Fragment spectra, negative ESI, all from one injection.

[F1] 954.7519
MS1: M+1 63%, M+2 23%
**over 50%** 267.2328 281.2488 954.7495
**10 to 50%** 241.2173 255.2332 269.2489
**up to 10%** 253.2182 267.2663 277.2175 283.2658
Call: Best ion formula, uncertain: C55H105NO9P-. (p = 0.66). Observed at 18.7 min. CE 30.
Chance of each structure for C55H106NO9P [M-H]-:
  16% CCCCCCCCC=CCCCCCCCC(=O)NCCOP(=O)(O)OCC(COC(=O)CCCCCCCCCCCCCCCC)OC(=O)CCCCCCCCCCCCCC
  11% CCCCCCCC=CCCCCCCCC(=O)OC(COC(=O)CCCCCCCCCCCCCCCC)COP(=O)(O)OCCNC(=O)CCCCCCCCCCCCCCC (in silico)
  73% something else

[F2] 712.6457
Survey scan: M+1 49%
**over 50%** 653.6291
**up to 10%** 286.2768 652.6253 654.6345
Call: Composition C43H86NO6-; not identified further. A better scan would help confirm this. Observed at 18.7 min. CE 30.

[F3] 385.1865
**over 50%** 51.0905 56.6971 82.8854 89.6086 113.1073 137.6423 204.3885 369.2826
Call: Best ion formula, uncertain: C19H29O8-. A better scan would help confirm this. Some main peaks are unassigned, so the spectrum may be mixed. The spectrum may be mixed. Observed at 18.7 min. CE 30.

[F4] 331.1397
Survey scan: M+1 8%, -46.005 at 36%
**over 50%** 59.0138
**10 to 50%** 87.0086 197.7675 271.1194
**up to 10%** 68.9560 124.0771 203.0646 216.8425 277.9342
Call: Losses from the precursor: C2H4O2 to 271.1194. Composition C15H23O8-; not identified further. A better scan would help confirm this. (p = 0.96). Observed at 18.7 min. CE 30.

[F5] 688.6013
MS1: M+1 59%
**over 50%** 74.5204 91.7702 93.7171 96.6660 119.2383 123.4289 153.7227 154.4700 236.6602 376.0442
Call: Composition C41H83ClNO4-; not identified further. This ion alone may not settle the call. Some main peaks are unassigned, so the spectrum may be mixed. Observed at 18.7 min. CE 30.

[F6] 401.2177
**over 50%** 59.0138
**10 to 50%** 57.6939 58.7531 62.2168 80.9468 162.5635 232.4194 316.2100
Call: Best ion formula, uncertain: C20H33O8-. Some main peaks are unassigned, so the spectrum may be mixed. The spectrum may be mixed. Observed at 18.7 min. CE 30.

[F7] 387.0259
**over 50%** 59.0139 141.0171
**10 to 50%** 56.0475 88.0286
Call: Likely salt cluster ion: C10H15O10Na4-. A better scan would help confirm this. (p = 0.81) The spectrum may be mixed. Observed at 18.7 min. CE 30.

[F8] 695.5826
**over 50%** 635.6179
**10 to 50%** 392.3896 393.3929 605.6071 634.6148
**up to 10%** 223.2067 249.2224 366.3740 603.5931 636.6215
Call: Best ion formula, uncertain: C42H79O7-. This ion alone may not settle the call. Some main peaks are unassigned, so the spectrum may be mixed. The spectrum may be mixed. Observed at 18.7 min. CE 30.

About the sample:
Organism or sample type: Caenorhabditis elegans
Instrument: Thermo Orbitrap ID-X Tribrid
Preparation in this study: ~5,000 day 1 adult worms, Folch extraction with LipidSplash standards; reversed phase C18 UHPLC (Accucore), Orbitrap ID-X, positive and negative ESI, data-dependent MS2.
Medium: NGM plates with OP50, 51 mM NaCl
Method: negative mode lipidomics, C18
Genotype: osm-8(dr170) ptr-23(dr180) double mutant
Material: whole worms (day 1 adults)
Time: day 1 adult
Title: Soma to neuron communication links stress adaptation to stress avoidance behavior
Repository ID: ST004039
